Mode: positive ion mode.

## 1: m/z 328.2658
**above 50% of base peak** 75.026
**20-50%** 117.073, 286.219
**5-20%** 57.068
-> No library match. Ranked ion formulas (unconfirmed): C19H38NOS+ (score 0.37, explains 71%). Losses from the precursor: C3H6 to 286.219. Observed at 6.2 min.

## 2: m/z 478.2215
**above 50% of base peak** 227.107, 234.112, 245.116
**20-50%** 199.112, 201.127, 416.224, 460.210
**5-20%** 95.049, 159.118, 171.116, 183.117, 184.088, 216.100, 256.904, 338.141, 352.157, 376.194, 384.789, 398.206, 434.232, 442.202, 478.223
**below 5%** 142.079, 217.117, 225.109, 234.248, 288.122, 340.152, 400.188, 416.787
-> Ion C28H32NO6+, likely [M+H]+ of C28H31NO6; structure open. Confidence 0.78. Observed at 6.2 min.
Peak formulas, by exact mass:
95.049 = C6H7O+
171.116 = C13H15+
183.117 = C14H15+
199.112 = C14H15O+
201.127 = C14H17O+
227.107 = C15H15O2+
234.112 = C13H16NO3+
245.116 = C15H17O3+
288.122 = C16H18NO4+ loss of C12H14O2
434.232 = C27H32NO4+ loss of CO2
442.202 = C28H28NO4+ loss of 2 H2O
478.223 = precursor

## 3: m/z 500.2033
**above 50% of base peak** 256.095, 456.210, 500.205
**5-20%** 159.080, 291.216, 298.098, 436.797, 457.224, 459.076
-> Tentative composition C28H31NNaO6+. This ion alone may not settle the call. Confidence 0.69. Observed at 6.2 min.
Peak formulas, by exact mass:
159.080 = C11H11O+
256.095 = C13H15NNaO3+
500.205 = precursor

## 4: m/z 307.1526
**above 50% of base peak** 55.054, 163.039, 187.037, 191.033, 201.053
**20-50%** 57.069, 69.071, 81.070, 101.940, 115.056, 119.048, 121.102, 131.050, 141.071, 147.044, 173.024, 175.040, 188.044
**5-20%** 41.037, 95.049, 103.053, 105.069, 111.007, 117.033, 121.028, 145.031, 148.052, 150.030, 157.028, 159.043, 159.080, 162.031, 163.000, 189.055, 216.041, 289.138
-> Ion formula C17H23O5+; adduct and structure open. A better scan would help confirm this. Observed at 6.2 min.

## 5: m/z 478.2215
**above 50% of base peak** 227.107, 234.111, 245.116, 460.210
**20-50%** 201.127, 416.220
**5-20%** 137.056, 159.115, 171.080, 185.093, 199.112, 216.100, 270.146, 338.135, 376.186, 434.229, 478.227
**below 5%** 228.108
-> Ion C28H32NO6+, likely [M+H]+ of C28H31NO6; structure open. Confidence 0.79. Observed at 6.2 min.
Peak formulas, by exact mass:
171.080 = C12H11O+
199.112 = C14H15O+
201.127 = C14H17O+
227.107 = C15H15O2+
234.111 = C13H16NO3+
245.116 = C15H17O3+
416.220 = C27H30NO3+ loss of CH2O3
460.210 = C28H30NO5+ loss of H2O

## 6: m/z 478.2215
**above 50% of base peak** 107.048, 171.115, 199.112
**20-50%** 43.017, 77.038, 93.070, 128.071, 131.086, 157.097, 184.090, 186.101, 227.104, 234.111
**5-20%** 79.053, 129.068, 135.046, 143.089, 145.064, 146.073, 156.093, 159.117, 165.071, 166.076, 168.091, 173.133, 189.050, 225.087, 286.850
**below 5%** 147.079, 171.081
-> Tentative composition C28H32NO6+. A better scan would help confirm this. Confidence 0.71. Observed at 6.1 min.
Peak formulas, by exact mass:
77.038 = C6H5+
93.070 = C7H9+
107.048 = C7H7O+
131.086 = C10H11+
145.064 = C10H9O+
146.073 = C10H10O+•
156.093 = C12H12+•
159.117 = C12H15+
173.133 = C13H17+
199.112 = C14H15O+

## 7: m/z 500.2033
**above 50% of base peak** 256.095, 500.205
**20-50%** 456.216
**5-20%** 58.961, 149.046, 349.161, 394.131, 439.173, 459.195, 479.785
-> Tentative composition C28H31NNaO6+. This ion alone may not settle the call. Confidence 0.68. Observed at 6.1 min.
Peak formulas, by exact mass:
256.095 = C13H15NNaO3+
500.205 = precursor

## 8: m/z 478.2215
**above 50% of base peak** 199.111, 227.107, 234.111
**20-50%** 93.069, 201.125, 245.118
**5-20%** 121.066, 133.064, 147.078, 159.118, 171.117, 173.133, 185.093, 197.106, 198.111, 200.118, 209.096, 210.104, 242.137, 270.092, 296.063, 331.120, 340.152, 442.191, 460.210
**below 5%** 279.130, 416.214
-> Tentative composition C28H32NO6+. Confidence 0.72. Observed at 6.2 min.
Peak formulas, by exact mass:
93.069 = C7H9+
133.064 = C9H9O+
159.118 = C12H15+
171.117 = C13H15+
199.111 = C14H15O+
209.096 = C15H13O+
210.104 = C15H14O+•
227.107 = C15H15O2+
234.111 = C13H16NO3+
460.210 = C28H30NO5+ loss of H2O

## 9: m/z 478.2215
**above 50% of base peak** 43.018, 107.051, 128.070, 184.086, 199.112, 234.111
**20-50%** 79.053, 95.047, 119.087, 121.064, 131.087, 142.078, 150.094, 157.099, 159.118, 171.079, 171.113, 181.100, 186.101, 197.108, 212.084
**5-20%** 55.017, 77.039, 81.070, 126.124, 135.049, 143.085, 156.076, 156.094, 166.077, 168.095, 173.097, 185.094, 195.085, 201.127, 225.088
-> Tentative composition C28H32NO6+. A better scan would help confirm this. Observed at 6.2 min.

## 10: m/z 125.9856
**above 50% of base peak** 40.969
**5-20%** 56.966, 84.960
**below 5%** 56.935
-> Reads as inorganic or metal-containing ion. Confidence 0.65. Observed at 6.2 min.

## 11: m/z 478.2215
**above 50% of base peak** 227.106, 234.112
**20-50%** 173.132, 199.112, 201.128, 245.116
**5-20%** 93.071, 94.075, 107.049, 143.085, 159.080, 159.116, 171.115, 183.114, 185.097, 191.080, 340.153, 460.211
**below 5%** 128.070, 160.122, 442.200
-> Ion C28H32NO6+, likely [M+H]+ of C28H31NO6; structure open. Confidence 0.76. Observed at 6.2 min.
Peak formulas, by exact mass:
93.071 = C7H9+
107.049 = C7H7O+
128.070 = C6H10NO2+
143.085 = C11H11+
159.080 = C11H11O+
159.116 = C12H15+
173.132 = C13H17+
199.112 = C14H15O+
201.128 = C14H17O+
227.106 = C15H15O2+
234.112 = C13H16NO3+
245.116 = C15H17O3+
340.153 = C20H22NO4+ loss of C8H10O2
442.200 = C28H28NO4+ loss of 2 H2O
460.211 = C28H30NO5+ loss of H2O

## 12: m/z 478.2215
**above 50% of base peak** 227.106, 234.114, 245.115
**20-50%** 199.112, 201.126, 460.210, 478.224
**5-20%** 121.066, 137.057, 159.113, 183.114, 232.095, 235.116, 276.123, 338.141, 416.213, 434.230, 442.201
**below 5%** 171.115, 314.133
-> Tentative composition C28H32NO6+. A better scan would help confirm this. Observed at 6.1 min.

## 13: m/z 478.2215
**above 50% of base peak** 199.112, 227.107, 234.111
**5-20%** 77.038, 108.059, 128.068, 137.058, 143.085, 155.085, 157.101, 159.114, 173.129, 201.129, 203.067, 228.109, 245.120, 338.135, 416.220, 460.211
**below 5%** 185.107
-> Tentative composition C28H32NO6+. Confidence 0.72. Observed at 6.1 min.
Peak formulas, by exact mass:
77.038 = C6H5+
143.085 = C11H11+
155.085 = C12H11+
157.101 = C12H13+
199.112 = C14H15O+
227.107 = C15H15O2+
245.120 = C18H15N+•
416.220 = C27H30NO3+ loss of CH2O3
460.211 = C28H30NO5+ loss of H2O

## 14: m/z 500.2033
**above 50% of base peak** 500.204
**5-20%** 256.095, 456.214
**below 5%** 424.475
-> Tentative composition C28H31NNaO6+. This ion alone may not settle the call. Observed at 6.2 min.

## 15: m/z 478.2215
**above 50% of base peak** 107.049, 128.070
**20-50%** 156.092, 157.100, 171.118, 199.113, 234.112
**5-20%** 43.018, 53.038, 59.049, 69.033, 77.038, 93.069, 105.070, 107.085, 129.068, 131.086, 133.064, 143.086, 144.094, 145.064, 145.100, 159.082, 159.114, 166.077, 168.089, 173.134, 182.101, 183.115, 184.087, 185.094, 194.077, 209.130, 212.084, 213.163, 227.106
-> Tentative composition C28H32NO6+. A better scan would help confirm this. Confidence 0.67. Observed at 6.2 min.
Peak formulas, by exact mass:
43.018 = C2H3O+
53.038 = C4H5+
59.049 = C3H7O+
69.033 = C4H5O+
77.038 = C6H5+
93.069 = C7H9+
105.070 = C8H9+
107.049 = C7H7O+
107.085 = C8H11+
128.070 = C6H10NO2+
131.086 = C10H11+
133.064 = C9H9O+
145.064 = C10H9O+
156.092 = C12H12+•
157.100 = C12H13+
166.077 = C13H10+•
182.101 = C6H16NO5+
184.087 = C13H12O+•
212.084 = C14H12O2+•
213.163 = C16H21+
227.106 = C15H15O2+
234.112 = C13H16NO3+

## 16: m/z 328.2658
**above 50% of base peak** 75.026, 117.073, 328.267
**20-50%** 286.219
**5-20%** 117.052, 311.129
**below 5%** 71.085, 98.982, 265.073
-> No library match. Ranked ion formulas (unconfirmed): C19H38NOS+ (score 0.23, explains 61%). Losses from the precursor: C3H6 to 286.219. Observed at 6.2 min.

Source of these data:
Organism or sample type: Penicillium atrosanguineum
Instrument: 6545 Q-TOF LC/MS
Preparation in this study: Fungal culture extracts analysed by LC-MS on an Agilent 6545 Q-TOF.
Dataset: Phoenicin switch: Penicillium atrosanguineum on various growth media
